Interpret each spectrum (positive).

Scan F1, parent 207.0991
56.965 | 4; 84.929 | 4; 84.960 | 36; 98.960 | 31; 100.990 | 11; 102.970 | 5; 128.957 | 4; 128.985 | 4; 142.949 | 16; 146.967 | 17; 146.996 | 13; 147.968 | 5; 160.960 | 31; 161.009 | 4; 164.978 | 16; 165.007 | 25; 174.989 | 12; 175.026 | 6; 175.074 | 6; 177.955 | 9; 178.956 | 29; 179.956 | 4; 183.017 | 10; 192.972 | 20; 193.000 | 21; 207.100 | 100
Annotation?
Tentative composition C10H16NaO3+. Another ion of the same compound would help confirm this. Much of the strong signal is not assigned to this ion. Retention time: 446 s.

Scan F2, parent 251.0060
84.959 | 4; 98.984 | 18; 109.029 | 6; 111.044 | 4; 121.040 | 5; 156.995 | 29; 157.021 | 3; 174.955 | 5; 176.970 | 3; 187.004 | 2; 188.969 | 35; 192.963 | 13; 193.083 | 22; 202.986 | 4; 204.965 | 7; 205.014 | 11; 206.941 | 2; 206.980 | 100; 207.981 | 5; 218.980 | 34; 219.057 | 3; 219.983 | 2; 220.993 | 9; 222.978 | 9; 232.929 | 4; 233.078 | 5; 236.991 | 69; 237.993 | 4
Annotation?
Reads as inorganic or metal-containing ion. Confidence 0.80. Retention time: 446 s.

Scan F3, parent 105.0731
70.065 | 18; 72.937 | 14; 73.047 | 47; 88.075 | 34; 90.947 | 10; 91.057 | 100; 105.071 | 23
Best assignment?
Neutral losses: CH4O to 73.047. Retention time: 446 s.

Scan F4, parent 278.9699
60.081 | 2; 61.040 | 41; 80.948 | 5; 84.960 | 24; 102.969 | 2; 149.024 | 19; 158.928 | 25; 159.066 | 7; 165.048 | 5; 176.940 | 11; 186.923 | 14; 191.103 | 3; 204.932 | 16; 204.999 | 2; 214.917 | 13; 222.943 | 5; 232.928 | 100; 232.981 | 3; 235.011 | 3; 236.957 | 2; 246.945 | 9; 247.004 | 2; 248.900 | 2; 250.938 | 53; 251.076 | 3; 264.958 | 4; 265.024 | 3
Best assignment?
Reads as inorganic or metal-containing ion. Confidence 0.80. Retention time: 446 s.

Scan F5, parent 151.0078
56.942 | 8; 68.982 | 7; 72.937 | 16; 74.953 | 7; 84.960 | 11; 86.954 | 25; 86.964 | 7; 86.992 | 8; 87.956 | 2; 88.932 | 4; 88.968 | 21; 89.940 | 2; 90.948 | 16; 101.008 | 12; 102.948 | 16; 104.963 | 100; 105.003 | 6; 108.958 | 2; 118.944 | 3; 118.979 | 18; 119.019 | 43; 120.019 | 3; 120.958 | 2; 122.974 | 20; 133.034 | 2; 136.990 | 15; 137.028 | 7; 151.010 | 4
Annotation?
Reads as inorganic or metal-containing ion. Confidence 0.80. Retention time: 447 s.

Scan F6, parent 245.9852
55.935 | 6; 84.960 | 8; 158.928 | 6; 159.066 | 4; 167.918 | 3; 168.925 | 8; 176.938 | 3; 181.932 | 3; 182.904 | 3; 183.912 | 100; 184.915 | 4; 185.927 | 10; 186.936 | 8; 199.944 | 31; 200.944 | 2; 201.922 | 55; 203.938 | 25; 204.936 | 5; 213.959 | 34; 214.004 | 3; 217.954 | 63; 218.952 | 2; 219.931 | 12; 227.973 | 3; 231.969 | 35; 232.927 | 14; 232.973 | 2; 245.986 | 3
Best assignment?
Reads as inorganic or metal-containing ion. Confidence 0.80. Retention time: 447 s.

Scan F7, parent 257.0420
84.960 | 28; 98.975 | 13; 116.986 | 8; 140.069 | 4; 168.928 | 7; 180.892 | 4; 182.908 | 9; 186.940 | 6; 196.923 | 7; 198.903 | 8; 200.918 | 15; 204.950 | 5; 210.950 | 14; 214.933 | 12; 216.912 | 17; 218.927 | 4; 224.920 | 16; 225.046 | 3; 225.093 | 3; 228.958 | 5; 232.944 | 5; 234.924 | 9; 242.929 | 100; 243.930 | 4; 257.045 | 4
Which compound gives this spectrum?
Composition C9H14KO6+; not identified further. Another ion of the same compound would help confirm this. Much of the strong signal is not assigned to this ion. Retention time: 447 s.

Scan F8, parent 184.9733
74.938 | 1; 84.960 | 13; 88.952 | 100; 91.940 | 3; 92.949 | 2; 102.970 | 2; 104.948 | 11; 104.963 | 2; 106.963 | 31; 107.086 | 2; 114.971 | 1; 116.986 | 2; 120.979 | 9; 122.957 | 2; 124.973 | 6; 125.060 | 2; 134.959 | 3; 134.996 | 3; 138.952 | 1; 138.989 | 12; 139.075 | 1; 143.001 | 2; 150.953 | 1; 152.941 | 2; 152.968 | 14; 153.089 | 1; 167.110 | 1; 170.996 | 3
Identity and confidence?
Reads as inorganic or metal-containing ion. Confidence 0.80. Retention time: 448 s.

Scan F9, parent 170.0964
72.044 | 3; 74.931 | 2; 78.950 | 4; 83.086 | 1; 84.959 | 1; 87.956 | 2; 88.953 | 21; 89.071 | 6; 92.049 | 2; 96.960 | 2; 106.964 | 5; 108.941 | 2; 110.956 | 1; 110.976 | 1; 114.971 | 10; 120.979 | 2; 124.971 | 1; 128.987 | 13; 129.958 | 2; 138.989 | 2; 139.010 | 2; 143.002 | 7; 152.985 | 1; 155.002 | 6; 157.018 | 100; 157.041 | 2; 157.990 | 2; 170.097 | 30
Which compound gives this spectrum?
Tentative composition C12H12N+. Much of the strong signal is not assigned to this ion. Retention time: 448 s.

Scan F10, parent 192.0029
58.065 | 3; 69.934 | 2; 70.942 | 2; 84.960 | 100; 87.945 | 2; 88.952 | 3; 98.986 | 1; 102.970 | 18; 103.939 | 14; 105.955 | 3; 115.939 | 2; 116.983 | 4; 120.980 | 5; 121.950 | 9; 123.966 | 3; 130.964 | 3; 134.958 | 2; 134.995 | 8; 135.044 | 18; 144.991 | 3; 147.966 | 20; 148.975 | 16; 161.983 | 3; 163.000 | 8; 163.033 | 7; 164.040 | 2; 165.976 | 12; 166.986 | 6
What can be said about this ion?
Reads as inorganic or metal-containing ion. Confidence 0.80. Retention time: 448 s.

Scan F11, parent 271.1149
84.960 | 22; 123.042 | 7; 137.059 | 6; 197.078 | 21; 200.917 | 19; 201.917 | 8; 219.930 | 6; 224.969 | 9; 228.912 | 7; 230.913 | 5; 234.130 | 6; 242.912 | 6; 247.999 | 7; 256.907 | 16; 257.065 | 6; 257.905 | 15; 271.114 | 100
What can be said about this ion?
Composition C11H20NaO6+; not identified further. Another ion of the same compound would help confirm this. Retention time: 448 s.

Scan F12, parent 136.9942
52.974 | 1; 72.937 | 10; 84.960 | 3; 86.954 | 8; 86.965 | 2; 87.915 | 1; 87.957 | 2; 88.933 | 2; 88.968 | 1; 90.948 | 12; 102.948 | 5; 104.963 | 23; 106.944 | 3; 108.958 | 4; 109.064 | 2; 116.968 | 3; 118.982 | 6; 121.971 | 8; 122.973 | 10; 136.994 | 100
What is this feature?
Reads as inorganic or metal-containing ion. Confidence 0.80. Retention time: 449 s.

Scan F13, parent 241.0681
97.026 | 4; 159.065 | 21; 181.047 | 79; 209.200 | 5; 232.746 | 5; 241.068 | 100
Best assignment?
[M+Na]+ of C9H14O6; best candidate, uncertain: triacetin, CC(=O)OCC(COC(C)=O)OC(C)=O. Confidence 0.56. Retention time: 450 s.
Candidates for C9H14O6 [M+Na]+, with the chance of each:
- triacetin, CC(=O)OCC(COC(C)=O)OC(C)=O 0.56
- dimethyl 3-acetyloxypentanedioate, COC(=O)CC(CC(=O)OC)OC(C)=O 0.06
- other 0.38
Annotated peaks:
- 241.068 precursor
- 181.047 C7H10NaO4+ (C2H4O2 lost)
- 159.065 C7H11O4+ (C2H3NaO2 lost)
- 97.026 C3H6NaO2+ (C6H8O4 lost)

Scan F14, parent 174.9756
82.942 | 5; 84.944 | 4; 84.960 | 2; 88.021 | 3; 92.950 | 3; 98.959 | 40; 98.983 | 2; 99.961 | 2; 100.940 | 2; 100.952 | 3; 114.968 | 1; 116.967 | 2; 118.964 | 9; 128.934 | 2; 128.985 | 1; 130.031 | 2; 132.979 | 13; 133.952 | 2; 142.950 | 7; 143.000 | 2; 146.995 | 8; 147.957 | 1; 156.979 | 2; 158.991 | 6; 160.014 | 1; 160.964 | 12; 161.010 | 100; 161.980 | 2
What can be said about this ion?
Reads as inorganic or metal-containing ion. Confidence 0.80. Retention time: 450 s.

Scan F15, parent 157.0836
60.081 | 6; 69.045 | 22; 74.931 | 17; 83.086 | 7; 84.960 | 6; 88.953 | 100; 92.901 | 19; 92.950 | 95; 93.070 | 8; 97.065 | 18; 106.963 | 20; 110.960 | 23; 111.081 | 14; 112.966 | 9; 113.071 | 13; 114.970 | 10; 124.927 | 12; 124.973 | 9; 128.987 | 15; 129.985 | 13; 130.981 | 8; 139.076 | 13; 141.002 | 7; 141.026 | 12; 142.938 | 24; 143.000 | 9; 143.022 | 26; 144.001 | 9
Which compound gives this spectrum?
No annotation. Retention time: 450 s.

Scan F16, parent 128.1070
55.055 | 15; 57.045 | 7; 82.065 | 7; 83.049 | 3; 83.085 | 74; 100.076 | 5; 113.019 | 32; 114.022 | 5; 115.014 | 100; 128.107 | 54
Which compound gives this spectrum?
Tentative composition C7H14NO+. Retention time: 450 s.

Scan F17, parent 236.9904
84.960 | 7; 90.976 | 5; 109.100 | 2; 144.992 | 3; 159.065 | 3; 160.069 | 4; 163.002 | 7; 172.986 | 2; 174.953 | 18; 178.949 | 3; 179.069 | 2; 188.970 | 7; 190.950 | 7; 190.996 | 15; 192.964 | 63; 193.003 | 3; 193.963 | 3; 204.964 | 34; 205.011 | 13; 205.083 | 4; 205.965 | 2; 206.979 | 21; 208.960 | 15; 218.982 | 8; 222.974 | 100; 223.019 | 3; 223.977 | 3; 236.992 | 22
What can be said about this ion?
Reads as inorganic or metal-containing ion. Confidence 0.80. Retention time: 450 s.

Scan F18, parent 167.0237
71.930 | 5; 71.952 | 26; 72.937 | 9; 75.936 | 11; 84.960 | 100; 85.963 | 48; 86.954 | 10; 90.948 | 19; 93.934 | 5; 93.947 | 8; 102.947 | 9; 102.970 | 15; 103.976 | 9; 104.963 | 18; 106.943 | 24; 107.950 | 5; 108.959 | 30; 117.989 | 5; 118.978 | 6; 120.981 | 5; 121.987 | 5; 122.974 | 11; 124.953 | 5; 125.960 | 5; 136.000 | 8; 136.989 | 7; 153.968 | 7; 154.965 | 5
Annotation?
Reads as inorganic or metal-containing ion. Confidence 0.80. Retention time: 451 s.

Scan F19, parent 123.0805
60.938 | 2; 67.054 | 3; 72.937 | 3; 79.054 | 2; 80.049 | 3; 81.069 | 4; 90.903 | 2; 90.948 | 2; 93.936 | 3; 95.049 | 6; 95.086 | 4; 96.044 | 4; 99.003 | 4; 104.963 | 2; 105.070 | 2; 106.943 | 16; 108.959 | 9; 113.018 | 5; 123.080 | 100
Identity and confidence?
C8H11O+; most likely C8H10O as [M+H]+. No structure assigned. Retention time: 451 s.

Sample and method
Study organism: Mus musculus
Instrument: Q Exactive HF
Project: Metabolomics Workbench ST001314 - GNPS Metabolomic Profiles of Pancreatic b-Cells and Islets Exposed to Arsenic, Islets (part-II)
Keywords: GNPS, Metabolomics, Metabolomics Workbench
